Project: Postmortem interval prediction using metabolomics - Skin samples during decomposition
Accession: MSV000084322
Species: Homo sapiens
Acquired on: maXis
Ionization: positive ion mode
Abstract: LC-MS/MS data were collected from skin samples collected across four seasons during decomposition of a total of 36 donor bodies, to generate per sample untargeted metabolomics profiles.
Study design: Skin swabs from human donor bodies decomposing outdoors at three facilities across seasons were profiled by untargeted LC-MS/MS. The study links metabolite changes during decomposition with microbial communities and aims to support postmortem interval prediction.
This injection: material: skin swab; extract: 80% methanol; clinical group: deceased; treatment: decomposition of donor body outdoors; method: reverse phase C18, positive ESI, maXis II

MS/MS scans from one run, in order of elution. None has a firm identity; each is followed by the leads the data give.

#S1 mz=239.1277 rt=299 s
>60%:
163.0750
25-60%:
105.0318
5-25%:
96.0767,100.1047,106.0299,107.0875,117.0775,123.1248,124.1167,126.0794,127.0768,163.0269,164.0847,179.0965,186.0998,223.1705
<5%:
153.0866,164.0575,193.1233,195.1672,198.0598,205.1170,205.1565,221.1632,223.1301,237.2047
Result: Neutral losses: C5H8O4 to 107.0875. Fragment formulas: 163.0750 C10H11O2+, 105.0318 C7H5O+. Ion formula probably C13H19O4+.

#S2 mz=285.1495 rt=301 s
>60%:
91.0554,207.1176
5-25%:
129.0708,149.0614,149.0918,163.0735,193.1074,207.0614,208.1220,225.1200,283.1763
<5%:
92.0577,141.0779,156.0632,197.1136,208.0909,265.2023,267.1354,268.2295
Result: C18H21O3+; most likely C18H20O3 as [M+H]+. No structure assigned. This scan alone may not settle the call.
Ranked candidates for C18H20O3 [M+H]+: 3-Hydroxy-1,4-diphenylbutan-2-yl-acetate, CC(=O)OC(Cc1ccccc1)C(O)Cc1ccccc1, p=0.21 | COC(=O)C1=CC(C)CC2CC(c3ccccc3)C3OC123, p=0.04 | something else, p=0.75

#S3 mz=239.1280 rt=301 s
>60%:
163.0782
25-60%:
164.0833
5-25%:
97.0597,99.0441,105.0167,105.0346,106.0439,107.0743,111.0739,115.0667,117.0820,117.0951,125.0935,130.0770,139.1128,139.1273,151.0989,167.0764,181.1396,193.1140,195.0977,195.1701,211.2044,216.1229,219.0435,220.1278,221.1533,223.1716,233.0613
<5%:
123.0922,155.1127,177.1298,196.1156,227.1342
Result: Ion formula C13H19O4+; adduct and structure open. This scan alone may not settle the call. Some main peaks are unassigned, so the spectrum may be mixed.
